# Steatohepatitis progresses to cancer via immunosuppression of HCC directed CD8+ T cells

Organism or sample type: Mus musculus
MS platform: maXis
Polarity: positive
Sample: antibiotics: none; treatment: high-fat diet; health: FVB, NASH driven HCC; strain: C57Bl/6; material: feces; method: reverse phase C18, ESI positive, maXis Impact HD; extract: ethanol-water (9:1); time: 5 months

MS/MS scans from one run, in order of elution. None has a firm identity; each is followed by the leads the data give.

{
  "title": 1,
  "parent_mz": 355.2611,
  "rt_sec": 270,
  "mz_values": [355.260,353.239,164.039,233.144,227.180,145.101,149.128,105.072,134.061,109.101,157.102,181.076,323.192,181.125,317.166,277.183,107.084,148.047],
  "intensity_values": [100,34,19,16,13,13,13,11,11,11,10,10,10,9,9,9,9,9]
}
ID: The ion is C24H35O2+. This scan alone may not settle the call.

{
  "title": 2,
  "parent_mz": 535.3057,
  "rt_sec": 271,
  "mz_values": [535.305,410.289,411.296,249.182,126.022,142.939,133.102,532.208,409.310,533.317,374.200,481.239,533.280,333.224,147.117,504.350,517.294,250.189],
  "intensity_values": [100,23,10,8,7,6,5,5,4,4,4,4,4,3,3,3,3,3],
  "ann": ["precursor","","","","C2H8NO3S+","","C7H17S+","","","","C18H32NO5S+","","","C17H33O6+","C11H15+","","C25H45N2O7S+",""]
}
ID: Best ion formula, uncertain: C25H47N2O8S+. This scan alone may not settle the call. (p = 0.70).
Structure candidates for C25H46N2O8S [M+H]+, most likely first: C[N+](C)(C)CC(CC(=O)[O-])OC(=O)CCCCCCCC=CCCCCCC(=O)NCCS(=O)(=O)O (in silico), p=0.13; none of these, p=0.87

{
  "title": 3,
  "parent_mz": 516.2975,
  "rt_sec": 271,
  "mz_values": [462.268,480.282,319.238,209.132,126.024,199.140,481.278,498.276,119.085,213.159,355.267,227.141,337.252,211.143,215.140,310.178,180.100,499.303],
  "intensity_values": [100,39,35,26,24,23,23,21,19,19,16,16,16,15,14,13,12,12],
  "ann": ["C26H40NO4S+","","C24H31+","","","","","","C9H11+","","C21H39O2S+","C16H19O+","","","C15H19O+","","C10H14NO2+",""]
}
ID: Tentatively Taurocholic acid, CC(CCC(=O)NCCS(=O)(=O)O)C1CCC2C3C(O)CC4CC(O)CCC4(C)C3CC(O)C12C or a related isomer (C26H45NO7S, [M+H]+). Class: Steroids and steroid derivatives. (p = 0.58)

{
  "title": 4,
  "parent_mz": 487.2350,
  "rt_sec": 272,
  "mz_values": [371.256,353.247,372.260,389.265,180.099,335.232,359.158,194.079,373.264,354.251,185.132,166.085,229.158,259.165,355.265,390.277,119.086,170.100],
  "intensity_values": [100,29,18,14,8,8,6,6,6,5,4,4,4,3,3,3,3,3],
  "ann": ["C21H39O3S+","C21H37O2S+","","C24H37O4+","","","","","","","C14H17+","","","","","","",""]
}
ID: Ion C24H39O8S+, likely [M+H]+ of C24H38O8S; structure open. (p = 0.75).
Structure candidates for C24H38O8S [M+H]+, most likely first: CC(CCC(=O)O)C1CCC2C3C(OS(=O)(=O)O)CC4CC(=O)CCC4(C)C3CC(O)C12C, p=0.32; CC(CCC(=O)O)C1CCC2C3C(O)CC4CC(=O)CCC4(C)C3CC(OS(=O)(=O)O)C12C (in silico), p=0.04; CC(CCC(=O)O)C1CCC2C3C(O)C=C4CC(OS(=O)(=O)O)CCC4(C)C3CC(O)C12C (in silico), p=0.03; none of these, p=0.61

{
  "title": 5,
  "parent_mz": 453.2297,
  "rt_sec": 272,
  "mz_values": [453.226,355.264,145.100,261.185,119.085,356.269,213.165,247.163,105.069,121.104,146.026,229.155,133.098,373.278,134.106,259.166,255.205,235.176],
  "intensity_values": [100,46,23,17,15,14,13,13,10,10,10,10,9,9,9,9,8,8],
  "ann": ["precursor","C24H35O2+","C11H13+","","C9H11+","","","","C8H9+","","","C16H21O+","","","","C17H23O2+","",""]
}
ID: Best ion formula, uncertain: C24H37O6S+. This ion alone may not settle the call. (p = 0.66)

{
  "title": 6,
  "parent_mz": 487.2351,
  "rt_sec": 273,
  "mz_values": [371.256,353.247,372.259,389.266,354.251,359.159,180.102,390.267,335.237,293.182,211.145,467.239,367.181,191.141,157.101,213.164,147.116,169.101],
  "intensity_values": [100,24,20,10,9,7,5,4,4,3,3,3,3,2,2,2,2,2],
  "ann": ["C21H39O3S+","C21H37O2S+","","C24H37O4+","","","","","","","","","","","","","",""]
}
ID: Ion C24H39O8S+, likely [M+H]+ of C24H38O8S; structure open. Class: Steroids and steroid derivatives. (p = 0.76).
Structure candidates for C24H38O8S [M+H]+, most likely first: CC(CCC(=O)O)C1CCC2C3C(OS(=O)(=O)O)CC4CC(=O)CCC4(C)C3CC(O)C12C, p=0.32; CC(CCC(=O)O)C1CCC2C3C(O)CC4CC(=O)CCC4(C)C3CC(OS(=O)(=O)O)C12C (in silico), p=0.04; CC(CCC(=O)O)C1CCC2C3C(O)C=C4CC(OS(=O)(=O)O)CCC4(C)C3CC(O)C12C (in silico), p=0.03; none of these, p=0.61

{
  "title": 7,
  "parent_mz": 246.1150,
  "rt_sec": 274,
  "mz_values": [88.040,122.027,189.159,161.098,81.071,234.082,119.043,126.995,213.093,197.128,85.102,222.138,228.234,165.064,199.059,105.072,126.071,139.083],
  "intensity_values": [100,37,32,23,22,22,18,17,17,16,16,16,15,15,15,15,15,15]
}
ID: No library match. No confident formula. By mass alone: 88.040 C3H6NO2+, 85.102 C6H13+, 81.071 C6H9+.

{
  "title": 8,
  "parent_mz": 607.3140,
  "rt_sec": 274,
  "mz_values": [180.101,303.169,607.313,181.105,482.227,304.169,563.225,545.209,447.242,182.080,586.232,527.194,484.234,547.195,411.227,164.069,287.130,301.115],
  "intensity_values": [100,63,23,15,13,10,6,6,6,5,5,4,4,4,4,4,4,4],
  "ann": ["C10H14NO2+","","precursor","","","C21H22NO+","","","","C9H12NO3+","","","C27H34NO7+","","","","",""]
}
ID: Ion C33H43N4O7+, likely [M+H]+ of C33H42N4O7; structure open. (p = 0.85)

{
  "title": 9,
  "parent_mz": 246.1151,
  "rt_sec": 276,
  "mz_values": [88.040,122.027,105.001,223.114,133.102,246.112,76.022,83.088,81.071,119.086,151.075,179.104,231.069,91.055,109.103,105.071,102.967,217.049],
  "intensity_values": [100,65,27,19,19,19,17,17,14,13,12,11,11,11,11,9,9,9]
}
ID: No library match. Formula candidates: C11H20NO3S+, score 0.38. By mass alone: 88.040 C3H6NO2+.

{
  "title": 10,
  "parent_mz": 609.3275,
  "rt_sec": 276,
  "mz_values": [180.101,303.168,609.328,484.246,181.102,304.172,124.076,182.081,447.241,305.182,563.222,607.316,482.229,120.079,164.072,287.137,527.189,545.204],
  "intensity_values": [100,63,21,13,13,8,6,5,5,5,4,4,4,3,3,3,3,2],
  "ann": ["C10H14NO2+","C17H23N2O3+","precursor","","","","C7H10NO+","C9H12NO3+","","","","","","","","","",""]
}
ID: Ion C33H45N4O7+, likely [M+H]+ of C33H44N4O7; structure open. (p = 0.84).
Structure candidates for C33H44N4O7 [M+H]+, most likely first: CCC1=C(C)C(Cc2[nH]c(Cc3[nH]c(CC4NC(=O)C(C)=C4CCO)c(C)c3CCC(=O)O)c(CCC(=O)O)c2C)NC1=O, p=0.30; CC=C1C(=O)NC(Cc2[nH]c(Cc3[nH]c(=CC4NC(=O)C(C)C4CC)c(=CO)c3CCC(=O)O)c(CCC(=O)O)c2C)C1C, p=0.04; CCC1C(=O)NC(Cc2[nH]c(Cc3[nH]c(C=C4NC(=O)C(C)C4CC)c(C)c3CCC(=O)O)c(CCC(=O)O)c2C)C1=CO, p=0.04; none of these, p=0.62

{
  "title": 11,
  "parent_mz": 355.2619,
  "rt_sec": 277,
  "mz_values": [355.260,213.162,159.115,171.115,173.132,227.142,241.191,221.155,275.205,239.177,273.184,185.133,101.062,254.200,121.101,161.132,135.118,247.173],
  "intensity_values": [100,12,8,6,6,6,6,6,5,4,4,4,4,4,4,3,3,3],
  "ann": ["precursor","C16H21+","C12H15+","C13H15+","C13H17+","C16H19O+","C18H25+","","","C18H23+","C18H25O2+","","","","C9H13+","C12H17+","",""]
}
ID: Best ion formula, uncertain: C24H35O2+. Possibly formed in the source. (p = 0.68)

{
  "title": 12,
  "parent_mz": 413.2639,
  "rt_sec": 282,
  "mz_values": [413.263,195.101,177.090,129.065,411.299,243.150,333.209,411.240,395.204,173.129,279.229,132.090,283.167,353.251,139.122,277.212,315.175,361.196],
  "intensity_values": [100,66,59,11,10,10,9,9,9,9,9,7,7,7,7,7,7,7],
  "ann": ["precursor","C11H15O3+","C11H13O2+","","","","","","","","","","C17H24NaO2+","","","","",""]
}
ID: Best ion formula, uncertain: C24H38NaO4+. This scan alone may not settle the call. (p = 0.73).
Structure candidates for C24H38O4 [M+Na]+, most likely first: Apocholic acid, CC(CCC(=O)O)C1CCC2=C3CCC4CC(O)CCC4(C)C3CC(O)C21C, p=0.12; none of these, p=0.88

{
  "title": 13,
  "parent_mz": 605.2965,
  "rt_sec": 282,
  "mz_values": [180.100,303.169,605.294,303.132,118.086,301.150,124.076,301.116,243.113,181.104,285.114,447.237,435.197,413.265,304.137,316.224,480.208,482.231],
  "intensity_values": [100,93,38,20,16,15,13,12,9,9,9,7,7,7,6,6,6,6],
  "ann": ["C10H14NO2+","","precursor","C16H19N2O4+","C5H12NO2+","","C7H10NO+","C16H17N2O4+","","","C18H13N4+","","C24H27N4O4+","","","","C26H30N3O6+",""]
}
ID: Ion C33H41N4O7+, likely [M+H]+ of C33H40N4O7; structure open. Class: Tetrapyrroles and derivatives. (p = 0.85)

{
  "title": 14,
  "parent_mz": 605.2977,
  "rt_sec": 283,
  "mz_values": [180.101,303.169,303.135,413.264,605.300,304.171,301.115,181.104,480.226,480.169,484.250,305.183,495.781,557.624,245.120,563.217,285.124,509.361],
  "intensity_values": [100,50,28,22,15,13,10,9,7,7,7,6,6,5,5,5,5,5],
  "ann": ["C10H14NO2+","C17H23N2O3+","","","precursor","","","","C30H30N3O3+","C25H26N3O7+","C31H34NO4+","","","","C9H17N4O4+","","",""]
}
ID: Ion C33H41N4O7+, likely [M+H]+ of C33H40N4O7; structure open. This scan alone may not settle the call. (p = 0.84)

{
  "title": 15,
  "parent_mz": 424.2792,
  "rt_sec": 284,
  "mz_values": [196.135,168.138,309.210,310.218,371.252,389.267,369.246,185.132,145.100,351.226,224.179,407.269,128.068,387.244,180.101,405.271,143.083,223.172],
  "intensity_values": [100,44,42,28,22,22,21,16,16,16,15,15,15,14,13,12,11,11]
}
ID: The ion is C22H38N3O5+. This scan alone may not settle the call.

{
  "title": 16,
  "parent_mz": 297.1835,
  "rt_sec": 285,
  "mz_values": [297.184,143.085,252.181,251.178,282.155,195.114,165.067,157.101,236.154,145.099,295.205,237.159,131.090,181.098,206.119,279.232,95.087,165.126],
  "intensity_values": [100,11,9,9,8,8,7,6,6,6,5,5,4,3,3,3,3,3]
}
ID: Best ion formula, uncertain: C20H25O2+.

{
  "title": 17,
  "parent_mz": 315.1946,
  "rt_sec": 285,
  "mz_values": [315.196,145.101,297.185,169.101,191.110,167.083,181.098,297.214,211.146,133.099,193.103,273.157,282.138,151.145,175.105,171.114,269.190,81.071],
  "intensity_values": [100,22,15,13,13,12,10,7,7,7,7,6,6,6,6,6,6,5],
  "ann": ["precursor","C11H13+","C20H25O2+","C13H13+","","C13H11+","","","C16H19+","C10H13+","","","","C11H19+","","C13H15+","C19H25O+","C6H9+"]
}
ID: Ion C20H27O3+, likely [M+H]+ of C20H26O3; structure open. (p = 0.75)

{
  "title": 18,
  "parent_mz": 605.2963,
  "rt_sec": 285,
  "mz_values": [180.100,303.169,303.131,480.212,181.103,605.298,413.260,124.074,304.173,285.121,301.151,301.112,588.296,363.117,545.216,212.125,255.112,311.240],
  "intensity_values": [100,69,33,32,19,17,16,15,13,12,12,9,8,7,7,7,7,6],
  "ann": ["","C17H23N2O3+","","","","precursor","","C7H10NO+","","C16H17N2O3+","","C11H17N4O6+","","","","","C15H15N2O2+","C16H31N4O2+"]
}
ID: Ion C33H41N4O7+, likely [M+H]+ of C33H40N4O7; structure open. (p = 0.83)

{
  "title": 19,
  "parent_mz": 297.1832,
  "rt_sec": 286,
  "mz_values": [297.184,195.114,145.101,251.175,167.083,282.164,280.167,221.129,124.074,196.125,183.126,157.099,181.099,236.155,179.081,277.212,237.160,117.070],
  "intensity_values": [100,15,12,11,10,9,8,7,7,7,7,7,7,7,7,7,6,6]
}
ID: Best ion formula, uncertain: C20H25O2+.

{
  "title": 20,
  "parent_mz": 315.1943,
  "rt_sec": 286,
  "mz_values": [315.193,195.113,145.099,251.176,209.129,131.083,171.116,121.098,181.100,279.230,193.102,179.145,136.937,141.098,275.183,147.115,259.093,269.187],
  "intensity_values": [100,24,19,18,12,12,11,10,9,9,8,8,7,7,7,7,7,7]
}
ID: Ion C20H27O3+, likely [M+H]+ of C20H26O3; structure open.

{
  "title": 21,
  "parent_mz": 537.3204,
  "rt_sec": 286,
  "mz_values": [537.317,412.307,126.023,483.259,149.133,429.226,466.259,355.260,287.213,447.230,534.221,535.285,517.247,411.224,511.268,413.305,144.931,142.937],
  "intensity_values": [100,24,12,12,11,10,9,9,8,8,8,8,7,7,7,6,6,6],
  "ann": ["precursor","C23H42NO5+","","","C11H17+","","C25H40NO5S+","","","","","","","","","C24H45O3S+","",""]
}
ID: Ion C25H49N2O8S+, likely [M+H]+ of C25H48N2O8S; structure open. Class: Fatty Acyls. This scan alone may not settle the call. (p = 0.86).
Structure candidates for C25H48N2O8S [M+H]+, most likely first: C[N+](C)(C)CC(CC(=O)[O-])OC(=O)CCCCCCCCCCCCCCC(=O)NCCS(=O)(=O)O (in silico), p=0.18; none of these, p=0.82

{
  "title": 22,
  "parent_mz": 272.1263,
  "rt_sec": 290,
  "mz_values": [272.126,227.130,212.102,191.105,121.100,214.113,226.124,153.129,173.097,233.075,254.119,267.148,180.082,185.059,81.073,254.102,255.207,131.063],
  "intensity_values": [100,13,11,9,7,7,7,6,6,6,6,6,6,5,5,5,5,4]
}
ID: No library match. No confident formula. Precursor loses C2H4O2 to 212.102.

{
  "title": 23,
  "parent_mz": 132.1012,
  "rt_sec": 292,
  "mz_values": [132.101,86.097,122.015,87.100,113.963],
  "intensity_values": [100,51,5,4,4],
  "ann": ["precursor","C5H12N+","","",""]
}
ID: Ion C6H14NO2+, likely [M+H]+ of C6H13NO2; structure open. (p = 0.87).
Structure candidates for C6H13NO2 [M+H]+, most likely first: Isoleucine, CCC(C)C(N)C(=O)O, p=0.16; Leucine, CC(C)CC(N)C(=O)O, p=0.05; none of these, p=0.79

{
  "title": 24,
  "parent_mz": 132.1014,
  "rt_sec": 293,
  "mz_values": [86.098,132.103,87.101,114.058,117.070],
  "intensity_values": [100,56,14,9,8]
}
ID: The ion is C6H14NO2+.

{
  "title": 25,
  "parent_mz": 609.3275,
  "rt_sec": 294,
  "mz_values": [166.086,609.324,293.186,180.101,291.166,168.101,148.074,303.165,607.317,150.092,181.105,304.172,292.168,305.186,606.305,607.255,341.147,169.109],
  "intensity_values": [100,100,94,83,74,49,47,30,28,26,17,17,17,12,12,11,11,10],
  "ann": ["C9H12NO2+","precursor","","C10H14NO2+","","C9H14NO2+","C9H10NO+","","","C9H12NO+","","C14H26NO6+","","","","","",""]
}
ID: Ion C33H45N4O7+, likely [M+H]+ of C33H44N4O7; structure open. (p = 0.79)
